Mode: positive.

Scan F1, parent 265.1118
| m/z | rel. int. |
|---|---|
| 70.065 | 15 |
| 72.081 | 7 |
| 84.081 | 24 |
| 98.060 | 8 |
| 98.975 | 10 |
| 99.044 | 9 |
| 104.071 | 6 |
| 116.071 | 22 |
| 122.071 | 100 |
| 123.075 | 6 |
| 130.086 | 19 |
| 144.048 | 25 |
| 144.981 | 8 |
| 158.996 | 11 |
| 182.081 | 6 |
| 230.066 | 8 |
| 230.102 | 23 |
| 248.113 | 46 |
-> Ion formula probably C12H17N4OS+. Likely class: Diazines. Confidence 0.88. Elutes at 0.3 min.
Fragment ions: 144.048: C6H10NOS+ | 122.071: C6H8N3+ | 98.060: C5H8NO+ | 84.081: C5H10N+ | 72.081: C4H10N+ | 70.065: C4H8N+

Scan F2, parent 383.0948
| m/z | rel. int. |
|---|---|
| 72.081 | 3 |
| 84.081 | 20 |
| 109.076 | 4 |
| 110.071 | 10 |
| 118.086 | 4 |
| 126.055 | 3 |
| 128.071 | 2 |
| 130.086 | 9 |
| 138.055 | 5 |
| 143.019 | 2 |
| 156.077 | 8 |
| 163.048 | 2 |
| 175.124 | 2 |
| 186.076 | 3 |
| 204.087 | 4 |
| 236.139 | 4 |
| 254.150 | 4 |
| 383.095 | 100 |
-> Small ions: 156.077 C6H10N3O2+, 138.055 C7H8NO2+, 130.086 C6H12NO2+, 128.071 C6H10NO2+, 126.055 C6H8NO2+, 118.086 C5H12NO2+, 110.071 C5H8N3+, 109.076 C6H9N2+, 84.081 C5H10N+, 72.081 C4H10N+. Possible markers: 110.071 (histidine immonium), 84.081 (lysine or pipecolate immonium). Elutes at 0.3 min.

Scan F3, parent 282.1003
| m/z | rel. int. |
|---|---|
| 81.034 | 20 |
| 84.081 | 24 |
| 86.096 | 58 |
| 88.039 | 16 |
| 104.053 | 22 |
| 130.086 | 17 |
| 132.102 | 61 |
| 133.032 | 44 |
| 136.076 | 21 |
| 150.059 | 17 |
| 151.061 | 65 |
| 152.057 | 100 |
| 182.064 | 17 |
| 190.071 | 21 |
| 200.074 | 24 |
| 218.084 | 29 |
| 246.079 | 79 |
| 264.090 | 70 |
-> Neutral losses: H2O to 264.090, 2 H2O to 246.079, CH2O2 + H2O to 218.084, C5H8O4 to 150.059. Small ions: 151.061 C6H7N4O+, 136.076 C8H10NO+, 132.102 C6H14NO2+, 130.086 C6H12NO2+, 88.039 C3H6NO2+, 86.096 C5H12N+, 84.081 C5H10N+, 81.034 C5H5O+. Possible markers: 136.076 (tyrosine immonium), 86.096 (leucine or isoleucine immonium), 84.081 (lysine or pipecolate immonium). Elutes at 0.4 min.

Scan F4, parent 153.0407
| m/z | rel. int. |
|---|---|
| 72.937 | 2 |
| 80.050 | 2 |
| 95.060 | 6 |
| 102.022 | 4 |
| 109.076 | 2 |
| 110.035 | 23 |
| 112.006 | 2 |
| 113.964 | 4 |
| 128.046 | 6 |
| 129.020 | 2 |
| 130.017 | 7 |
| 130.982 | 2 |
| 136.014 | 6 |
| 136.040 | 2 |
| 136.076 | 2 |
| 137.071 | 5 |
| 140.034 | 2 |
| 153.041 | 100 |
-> Likely formula C5H4N4O2 ([M+H]+, ion C5H5N4O2+). Elutes at 0.4 min.

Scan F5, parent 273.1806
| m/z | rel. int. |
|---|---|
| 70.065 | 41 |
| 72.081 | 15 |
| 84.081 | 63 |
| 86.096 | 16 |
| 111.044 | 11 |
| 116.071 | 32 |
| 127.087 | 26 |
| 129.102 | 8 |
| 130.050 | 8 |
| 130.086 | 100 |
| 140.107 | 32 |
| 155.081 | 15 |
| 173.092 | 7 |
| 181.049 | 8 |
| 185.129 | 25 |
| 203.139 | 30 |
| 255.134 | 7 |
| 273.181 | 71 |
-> Likely formula C13H24N2O4 ([M+H]+, ion C13H25N2O4+). Likely class: Carboxylic acids and derivatives. Confidence 0.81. Elutes at 0.5 min.
Fragment ions: 273.181: C13H25N2O4+ (precursor) | 203.139: C9H19N2O3+ loss of C4H6O | 185.129: C9H17N2O2+ loss of C4H8O2 | 173.092: C7H13N2O3+ | 155.081: C7H11N2O2+ | 140.107: C8H14NO+ | 130.086: C6H12NO2+ | 130.050: C5H8NO3+ | 129.102: C6H13N2O+ | 127.087: C6H11N2O+ | 116.071: C5H10NO2+ | 111.044: C6H7O2+ | 86.096: C5H12N+ | 84.081: C5H10N+ | 72.081: C4H10N+ | 70.065: C4H8N+

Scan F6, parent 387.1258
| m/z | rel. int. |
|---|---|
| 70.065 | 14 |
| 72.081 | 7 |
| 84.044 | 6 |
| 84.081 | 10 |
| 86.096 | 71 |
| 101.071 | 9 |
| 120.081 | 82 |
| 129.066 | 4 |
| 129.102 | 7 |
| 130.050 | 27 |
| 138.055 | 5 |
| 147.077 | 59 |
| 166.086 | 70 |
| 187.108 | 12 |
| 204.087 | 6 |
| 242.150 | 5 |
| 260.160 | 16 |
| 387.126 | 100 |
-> Small ions: 147.077 C5H11N2O3+, 138.055 C7H8NO2+, 130.050 C5H8NO3+, 129.102 C6H13N2O+, 129.066 C5H9N2O2+, 120.081 C8H10N+, 101.071 C4H9N2O+, 86.096 C5H12N+, 84.081 C5H10N+, 84.044 C4H6NO+, 72.081 C4H10N+, 70.065 C4H8N+. Possible markers: 120.081 (phenylalanine immonium), 86.096 (leucine or isoleucine immonium), 70.065 (proline immonium). Ranked ion formulas (unconfirmed): C13H19N6O8+ (92% of fragment height). Elutes at 0.5 min.

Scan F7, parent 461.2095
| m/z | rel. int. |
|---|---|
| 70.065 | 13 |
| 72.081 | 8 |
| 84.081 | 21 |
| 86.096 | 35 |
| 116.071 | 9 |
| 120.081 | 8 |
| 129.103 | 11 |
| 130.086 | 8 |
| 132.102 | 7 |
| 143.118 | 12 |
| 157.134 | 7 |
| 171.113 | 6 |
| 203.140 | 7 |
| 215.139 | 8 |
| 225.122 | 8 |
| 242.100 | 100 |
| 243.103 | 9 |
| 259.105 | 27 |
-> Ion formula probably C18H34N2NaO10+. Confidence 0.72. Elutes at 0.6 min.
Fragment ions: 259.105: C11H17NO6+• | 242.100: C9H17NNaO5+ | 225.122: C9H18N2NaO3+ | 215.139: C10H19N2O3+ | 203.140: C9H19N2O3+ | 171.113: C8H15N2O2+ | 157.134: C8H17N2O+ | 143.118: C7H15N2O+ | 132.102: C6H14NO2+ | 130.086: C6H12NO2+ | 129.103: C6H13N2O+ | 120.081: C8H10N+ | 116.071: C5H10NO2+ | 86.096: C5H12N+ | 84.081: C5H10N+ | 72.081: C4H10N+ | 70.065: C4H8N+

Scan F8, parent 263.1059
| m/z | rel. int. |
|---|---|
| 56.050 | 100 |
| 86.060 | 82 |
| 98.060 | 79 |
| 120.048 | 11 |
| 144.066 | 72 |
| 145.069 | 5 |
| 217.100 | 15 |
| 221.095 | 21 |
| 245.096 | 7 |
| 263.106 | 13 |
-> Tentatively 2-acetamido-4-(2-acetamidoethylsulfanyl)butanoic acid, CC(=O)NCCSCCC(NC(C)=O)C(=O)O (C10H18N2O4S, [M+H]+). Likely class: Carboxylic acids and derivatives. Confidence 0.70. Elutes at 0.8 min.
Structure candidates for C10H18N2O4S [M+H]+, most likely first: 2-acetamido-4-(2-acetamidoethylsulfanyl)butanoic acid, CC(=O)NCCSCCC(NC(C)=O)C(=O)O, p=70% | something else, p=30%
Fragment ions: 263.106: C10H19N2O4S+ (precursor) | 245.096: C10H17N2O3S+ loss of H2O | 221.095: C8H17N2O3S+ loss of C2H2O | 217.100: C9H17N2O2S+ loss of CH2O2 | 144.066: C6H10NO3+ | 120.048: C4H10NOS+ | 98.060: C5H8NO+ | 86.060: C4H8NO+ | 56.050: C3H6N+

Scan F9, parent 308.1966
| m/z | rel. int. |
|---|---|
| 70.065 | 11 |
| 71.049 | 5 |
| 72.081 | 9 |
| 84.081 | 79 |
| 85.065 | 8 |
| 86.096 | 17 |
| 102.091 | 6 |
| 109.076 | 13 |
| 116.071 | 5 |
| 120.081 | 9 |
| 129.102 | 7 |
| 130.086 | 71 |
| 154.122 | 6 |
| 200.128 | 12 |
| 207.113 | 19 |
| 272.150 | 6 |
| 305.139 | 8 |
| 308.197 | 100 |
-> Ion formula probably C16H26N3O3+. Likely class: Carboxylic acids and derivatives. Confidence 0.82. Elutes at 0.9 min.
Fragment ions: 308.197: C16H26N3O3+ (precursor) | 207.113: C11H15N2O2+ | 200.128: C10H18NO3+ | 154.122: C9H16NO+ | 130.086: C6H12NO2+ | 129.102: C6H13N2O+ | 120.081: C8H10N+ | 116.071: C5H10NO2+ | 109.076: C6H9N2+ | 102.091: C5H12NO+ | 86.096: C5H12N+ | 85.065: C5H9O+ | 84.081: C5H10N+ | 72.081: C4H10N+ | 71.049: C4H7O+ | 70.065: C4H8N+

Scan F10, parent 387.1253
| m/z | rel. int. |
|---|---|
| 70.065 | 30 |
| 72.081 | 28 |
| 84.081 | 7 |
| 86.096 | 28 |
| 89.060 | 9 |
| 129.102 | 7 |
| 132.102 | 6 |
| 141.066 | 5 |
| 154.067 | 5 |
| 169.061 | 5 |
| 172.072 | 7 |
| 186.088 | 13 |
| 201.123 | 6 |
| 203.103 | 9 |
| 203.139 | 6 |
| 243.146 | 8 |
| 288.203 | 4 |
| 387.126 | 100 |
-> Small ions: 172.072 C6H10N3O3+, 169.061 C7H9N2O3+, 141.066 C6H9N2O2+, 132.102 C6H14NO2+, 129.102 C6H13N2O+, 89.060 C4H9O2+, 86.096 C5H12N+, 84.081 C5H10N+, 72.081 C4H10N+, 70.065 C4H8N+. Possible markers: 89.060 (polyethylene glycol unit), 86.096 (leucine or isoleucine immonium), 84.081 (lysine or pipecolate immonium). Ranked ion formulas (unconfirmed): C13H19N6O8+ (89% of fragment height). Elutes at 0.9 min.

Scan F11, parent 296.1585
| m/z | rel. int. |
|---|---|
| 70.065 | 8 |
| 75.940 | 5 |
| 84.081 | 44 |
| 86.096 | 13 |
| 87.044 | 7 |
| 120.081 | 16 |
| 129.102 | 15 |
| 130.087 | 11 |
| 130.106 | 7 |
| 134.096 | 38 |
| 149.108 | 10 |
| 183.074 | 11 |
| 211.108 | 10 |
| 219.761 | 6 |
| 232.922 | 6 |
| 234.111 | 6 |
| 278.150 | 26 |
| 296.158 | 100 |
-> Likely formula C12H23N3O4 ([M+Na]+, ion C12H23N3NaO4+). This scan alone may not settle the call. Confidence 0.83. Elutes at 0.9 min.
Fragment ions: 296.158: C12H23N3NaO4+ (precursor) | 234.111: C11H17NNaO3+ loss of CH6N2O | 211.108: C10H15N2O3+ loss of C2H8NNaO | 183.074: C6H12N2NaO3+ | 149.108: C9H13N2+ | 134.096: C9H12N+ | 130.087: C6H12NO2+ | 129.102: C6H13N2O+ | 120.081: C8H10N+ | 87.044: C4H7O2+ | 86.096: C5H12N+ | 84.081: C5H10N+ | 70.065: C4H8N+

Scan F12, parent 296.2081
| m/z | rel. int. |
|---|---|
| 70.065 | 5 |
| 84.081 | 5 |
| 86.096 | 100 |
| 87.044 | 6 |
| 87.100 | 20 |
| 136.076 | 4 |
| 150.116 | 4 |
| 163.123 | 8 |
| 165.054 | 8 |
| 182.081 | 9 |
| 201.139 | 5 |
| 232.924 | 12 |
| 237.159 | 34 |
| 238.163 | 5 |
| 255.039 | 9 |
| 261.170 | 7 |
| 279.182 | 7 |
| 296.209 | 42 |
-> Ranked ion formulas (unconfirmed): C14H26N5O2+ (63% of fragment height). Top candidate: [M+H]+ of C14H25N5O2. Under C14H26N5O2+: fragments: 279.182 C14H23N4O2+, 261.170 C14H21N4O+, 237.159 C13H21N2O2+, 201.139 C13H17N2+, 163.123 C10H15N2+, 136.076 C8H10NO+, 87.044 C4H7O2+, 86.096 C5H12N+, 84.081 C5H10N+, 70.065 C4H8N+. Elutes at 1.4 min.

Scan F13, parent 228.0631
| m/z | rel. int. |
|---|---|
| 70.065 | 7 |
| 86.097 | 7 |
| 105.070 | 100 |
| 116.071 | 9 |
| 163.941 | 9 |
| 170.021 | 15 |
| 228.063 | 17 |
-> Likely formula C8H15NO4 ([M+K]+, ion C8H15KNO4+). Another ion of the same compound would help confirm this. Confidence 0.73. Elutes at 1.8 min.
Fragment ions: 228.063: C8H15KNO4+ (precursor) | 170.021: C5H9KNO3+ loss of C3H6O | 116.071: C5H10NO2+ | 105.070: C8H9+ | 86.097: C5H12N+ | 70.065: C4H8N+

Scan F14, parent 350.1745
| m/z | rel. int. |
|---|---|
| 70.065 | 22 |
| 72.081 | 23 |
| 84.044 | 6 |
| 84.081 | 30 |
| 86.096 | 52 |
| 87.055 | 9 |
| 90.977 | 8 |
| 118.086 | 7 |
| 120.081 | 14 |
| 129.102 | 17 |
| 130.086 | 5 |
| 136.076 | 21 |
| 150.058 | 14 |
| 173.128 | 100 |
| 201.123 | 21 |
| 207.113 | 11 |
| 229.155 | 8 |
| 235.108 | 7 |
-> Likely formula C14H27N3O5S ([M+H]+, ion C14H28N3O5S+). Likely class: Carboxylic acids and derivatives. Confidence 0.96. Elutes at 2.1 min.
Structure candidates for C14H27N3O5S [M+H]+, most likely first: Ser-Ile-Met, CCC(C)C(NC(=O)C(N)CO)C(=O)NC(CCSC)C(=O)O, p=30% | Ser-Leu-Met, CSCCC(NC(=O)C(CC(C)C)NC(=O)C(N)CO)C(=O)O, p=16% | something else, p=54%
Fragment ions: 235.108: C12H15N2O3+ | 229.155: C11H21N2O3+ | 207.113: C11H15N2O2+ | 201.123: C9H17N2O3+ | 173.128: C8H17N2O2+ | 150.058: C5H12NO2S+ | 136.076: C8H10NO+ | 130.086: C6H12NO2+ | 129.102: C6H13N2O+ | 120.081: C8H10N+ | 118.086: C5H12NO2+ | 87.055: C3H7N2O+ | 86.096: C5H12N+ | 84.081: C5H10N+ | 84.044: C4H6NO+ | 72.081: C4H10N+ | 70.065: C4H8N+

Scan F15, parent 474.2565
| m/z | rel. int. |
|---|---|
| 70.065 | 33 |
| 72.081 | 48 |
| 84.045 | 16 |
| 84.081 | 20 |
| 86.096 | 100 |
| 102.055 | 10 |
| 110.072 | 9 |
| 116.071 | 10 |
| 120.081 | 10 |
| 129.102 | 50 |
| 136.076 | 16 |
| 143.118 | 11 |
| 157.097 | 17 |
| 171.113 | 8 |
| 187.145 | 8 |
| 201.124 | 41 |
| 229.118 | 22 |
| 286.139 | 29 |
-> Ion formula probably C20H36N5O8+. Confidence 0.50. Elutes at 2.2 min.
Fragment ions: 286.139: C12H20N3O5+ | 229.118: C10H17N2O4+ | 201.124: C9H17N2O3+ | 187.145: C9H19N2O2+ | 171.113: C8H15N2O2+ | 157.097: C7H13N2O2+ | 143.118: C7H15N2O+ | 136.076: C8H10NO+ | 129.102: C6H13N2O+ | 120.081: C8H10N+ | 116.071: C5H10NO2+ | 110.072: C5H8N3+ | 102.055: C4H8NO2+ | 86.096: C5H12N+ | 84.081: C5H10N+ | 84.045: C4H6NO+ | 72.081: C4H10N+ | 70.065: C4H8N+

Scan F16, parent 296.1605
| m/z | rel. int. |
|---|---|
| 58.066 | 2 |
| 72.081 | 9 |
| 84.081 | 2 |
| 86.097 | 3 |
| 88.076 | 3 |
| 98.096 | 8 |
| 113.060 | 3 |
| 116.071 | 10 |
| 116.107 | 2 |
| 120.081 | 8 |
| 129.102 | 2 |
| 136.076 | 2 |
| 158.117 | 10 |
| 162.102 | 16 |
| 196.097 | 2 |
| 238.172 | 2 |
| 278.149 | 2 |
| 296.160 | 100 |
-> Likely formula C14H21N3O4 ([M+H]+, ion C14H22N3O4+). Likely class: Carboxylic acids and derivatives. This scan alone may not settle the call. Confidence 0.76. Elutes at 2.3 min.
Structure candidates, most likely first: NCCCC(NC(=O)C(N)Cc1ccc(O)cc1)C(=O)O as [M+H]+ (in silico), p=11% | tyrosyl-proline, NC(Cc1ccc(O)cc1)C(=O)N1CCCC1C(=O)O as [M+NH4]+, p=3% | something else, p=86%
Fragment ions: 296.160: C14H22N3O4+ (precursor) | 278.149: C14H20N3O3+ loss of H2O | 196.097: C10H14NO3+ | 162.102: C9H12N3+ | 158.117: C8H16NO2+ | 136.076: C8H10NO+ | 129.102: C6H13N2O+ | 120.081: C8H10N+ | 116.107: C6H14NO+ | 116.071: C5H10NO2+ | 113.060: C6H9O2+ | 98.096: C6H12N+ | 88.076: C4H10NO+ | 86.097: C5H12N+ | 84.081: C5H10N+ | 72.081: C4H10N+ | 58.066: C3H8N+

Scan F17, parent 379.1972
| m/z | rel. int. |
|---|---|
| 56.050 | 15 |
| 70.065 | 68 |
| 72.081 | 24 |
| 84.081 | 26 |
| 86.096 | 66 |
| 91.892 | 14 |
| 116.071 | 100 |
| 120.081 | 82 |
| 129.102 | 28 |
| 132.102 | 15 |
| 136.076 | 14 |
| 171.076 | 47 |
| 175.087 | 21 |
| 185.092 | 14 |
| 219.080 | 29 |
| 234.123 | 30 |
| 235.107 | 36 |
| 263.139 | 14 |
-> Ion formula probably C18H27N4O5+. This scan alone may not settle the call. Confidence 0.59. Elutes at 2.4 min.
Fragment ions: 263.139: C14H19N2O3+ | 235.107: C12H15N2O3+ | 234.123: C12H16N3O2+ | 219.080: C16H11O+ | 185.092: C8H13N2O3+ | 175.087: C10H11N2O+ | 171.076: C7H11N2O3+ | 136.076: C8H10NO+ | 132.102: C6H14NO2+ | 129.102: C6H13N2O+ | 120.081: C8H10N+ | 116.071: C5H10NO2+ | 86.096: C5H12N+ | 84.081: C5H10N+ | 72.081: C4H10N+ | 70.065: C4H8N+ | 56.050: C3H6N+

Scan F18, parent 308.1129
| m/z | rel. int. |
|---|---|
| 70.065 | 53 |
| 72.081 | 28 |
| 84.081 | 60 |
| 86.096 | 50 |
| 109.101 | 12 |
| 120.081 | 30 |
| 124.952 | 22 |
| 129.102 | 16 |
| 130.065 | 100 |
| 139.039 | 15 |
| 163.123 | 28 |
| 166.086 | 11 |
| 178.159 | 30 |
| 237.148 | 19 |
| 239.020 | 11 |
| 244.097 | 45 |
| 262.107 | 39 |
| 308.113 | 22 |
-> Ion formula probably C15H18NO6+. Confidence 0.78. Elutes at 2.4 min.
Fragment ions: 308.113: C15H18NO6+ (precursor) | 262.107: C14H16NO4+ loss of CH2O2 | 244.097: C14H14NO3+ loss of CH2O2 + H2O | 166.086: C9H12NO2+ | 139.039: C7H7O3+ | 130.065: C9H8N+ | 120.081: C8H10N+ | 109.101: C8H13+ | 86.096: C5H12N+ | 84.081: C5H10N+ | 72.081: C4H10N+ | 70.065: C4H8N+

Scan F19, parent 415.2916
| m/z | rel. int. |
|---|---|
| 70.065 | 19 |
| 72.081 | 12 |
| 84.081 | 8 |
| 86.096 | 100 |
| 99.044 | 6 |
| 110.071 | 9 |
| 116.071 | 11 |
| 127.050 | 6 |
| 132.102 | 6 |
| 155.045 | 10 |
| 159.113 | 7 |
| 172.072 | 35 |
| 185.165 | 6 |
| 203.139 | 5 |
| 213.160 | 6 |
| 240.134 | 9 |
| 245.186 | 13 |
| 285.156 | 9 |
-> Ion formula probably C20H39N4O5+. Confidence 0.55. Elutes at 2.5 min.
Fragment ions: 285.156: C12H21N4O4+ | 245.186: C12H25N2O3+ | 240.134: C11H18N3O3+ | 213.160: C11H21N2O2+ | 203.139: C9H19N2O3+ | 185.165: C10H21N2O+ | 172.072: C6H10N3O3+ | 159.113: C7H15N2O2+ | 155.045: C6H7N2O3+ | 132.102: C6H14NO2+ | 127.050: C5H7N2O2+ | 116.071: C5H10NO2+ | 110.071: C5H8N3+ | 99.044: C5H7O2+ | 86.096: C5H12N+ | 84.081: C5H10N+ | 72.081: C4H10N+ | 70.065: C4H8N+

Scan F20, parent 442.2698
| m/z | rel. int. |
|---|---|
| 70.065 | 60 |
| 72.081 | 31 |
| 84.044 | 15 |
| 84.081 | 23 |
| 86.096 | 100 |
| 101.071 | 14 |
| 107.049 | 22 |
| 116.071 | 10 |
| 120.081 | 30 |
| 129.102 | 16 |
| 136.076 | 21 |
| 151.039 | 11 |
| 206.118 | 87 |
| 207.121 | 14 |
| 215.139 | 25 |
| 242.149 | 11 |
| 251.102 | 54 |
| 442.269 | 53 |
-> Likely formula C25H35N3O4 ([M+H]+, ion C25H36N3O4+). Likely class: Phenols. Confidence 0.77. Elutes at 2.7 min.
Structure candidates for C25H35N3O4 [M+H]+, most likely first: NCCCCN(CCCNC(=O)CCc1ccc(O)cc1)C(=O)CCc1ccc(O)cc1 (in silico), p=9% | O=C(CCc1ccc(O)cc1)NCCCCNCCCNC(=O)CCc1ccc(O)cc1 (in silico), p=5% | something else, p=86%
Fragment ions: 442.269: C25H36N3O4+ (precursor) | 251.102: C12H15N2O4+ | 242.149: C11H20N3O3+ | 215.139: C10H19N2O3+ | 206.118: C12H16NO2+ | 151.039: C8H7O3+ | 136.076: C8H10NO+ | 129.102: C6H13N2O+ | 120.081: C8H10N+ | 116.071: C5H10NO2+ | 107.049: C7H7O+ | 101.071: C4H9N2O+ | 86.096: C5H12N+ | 84.081: C5H10N+ | 84.044: C4H6NO+ | 72.081: C4H10N+ | 70.065: C4H8N+

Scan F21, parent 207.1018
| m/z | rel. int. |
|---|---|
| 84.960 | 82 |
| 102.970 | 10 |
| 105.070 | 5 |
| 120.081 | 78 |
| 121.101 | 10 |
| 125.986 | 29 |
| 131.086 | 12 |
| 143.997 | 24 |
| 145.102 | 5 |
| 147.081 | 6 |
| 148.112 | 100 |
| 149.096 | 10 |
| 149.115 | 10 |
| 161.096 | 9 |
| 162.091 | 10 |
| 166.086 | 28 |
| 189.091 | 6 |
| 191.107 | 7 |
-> Neutral losses: C3H2O3 to 121.101. Small ions: 149.096 C10H13O+, 131.086 C10H11+, 121.101 C9H13+, 105.070 C8H9+. Elutes at 2.7 min.

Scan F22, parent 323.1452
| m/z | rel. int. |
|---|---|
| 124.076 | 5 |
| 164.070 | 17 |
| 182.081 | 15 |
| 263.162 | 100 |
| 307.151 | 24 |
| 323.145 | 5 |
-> Ranked ion formulas (unconfirmed): C13H27N2O3S2+ (75% of fragment height). Elutes at 2.8 min.

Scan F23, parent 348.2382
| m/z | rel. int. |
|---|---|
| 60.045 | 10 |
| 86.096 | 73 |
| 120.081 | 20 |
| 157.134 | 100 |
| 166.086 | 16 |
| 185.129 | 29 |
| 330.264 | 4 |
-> Ion formula probably C17H34NO6+. Another ion of the same compound would help confirm this. Much of the strong signal is not assigned to this ion. Elutes at 2.8 min.

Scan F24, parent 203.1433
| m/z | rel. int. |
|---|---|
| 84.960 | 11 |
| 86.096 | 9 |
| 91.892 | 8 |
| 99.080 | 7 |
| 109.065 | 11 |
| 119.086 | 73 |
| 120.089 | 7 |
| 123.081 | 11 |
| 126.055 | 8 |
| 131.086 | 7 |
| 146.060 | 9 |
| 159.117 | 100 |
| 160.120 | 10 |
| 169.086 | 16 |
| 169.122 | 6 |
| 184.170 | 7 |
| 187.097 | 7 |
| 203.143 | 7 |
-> The ion is C14H19O+. This scan alone may not settle the call. Confidence 0.97. Elutes at 2.9 min.
Fragment ions: 203.143: C14H19O+ (precursor) | 159.117: C12H15+ loss of C2H4O | 131.086: C10H11+ loss of C4H8O | 123.081: C8H11O+ loss of C6H8 | 119.086: C9H11+ loss of C5H8O | 109.065: C7H9O+ loss of C7H10 | 99.080: C6H11O+

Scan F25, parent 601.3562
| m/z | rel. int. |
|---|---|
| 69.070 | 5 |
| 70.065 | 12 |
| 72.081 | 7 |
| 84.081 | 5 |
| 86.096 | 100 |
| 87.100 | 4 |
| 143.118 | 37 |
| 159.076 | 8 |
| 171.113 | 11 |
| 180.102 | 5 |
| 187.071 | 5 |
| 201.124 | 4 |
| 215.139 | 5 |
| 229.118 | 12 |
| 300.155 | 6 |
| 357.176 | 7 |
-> Likely formula C27H48N6O9 ([M+H]+, ion C27H49N6O9+). Confidence 0.77. Elutes at 3.0 min.
Fragment ions: 357.176: C15H25N4O6+ | 300.155: C13H22N3O5+ | 229.118: C10H17N2O4+ | 215.139: C10H19N2O3+ | 201.124: C9H17N2O3+ | 187.071: C7H11N2O4+ | 180.102: C10H14NO2+ | 171.113: C8H15N2O2+ | 159.076: C6H11N2O3+ | 143.118: C7H15N2O+ | 86.096: C5H12N+ | 84.081: C5H10N+ | 72.081: C4H10N+ | 70.065: C4H8N+ | 69.070: C5H9+

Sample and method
Source: Homo sapiens
Instrument: Q Exactive
Preparation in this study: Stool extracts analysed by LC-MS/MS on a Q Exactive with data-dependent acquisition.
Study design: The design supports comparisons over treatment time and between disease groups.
Sample metadata: time: week 6; material: feces; clinical group: inflammatory bowel disease
Study: Untargeted Metabolomics Samples UCSD
Tags: untargeted metabolomics, LCMS
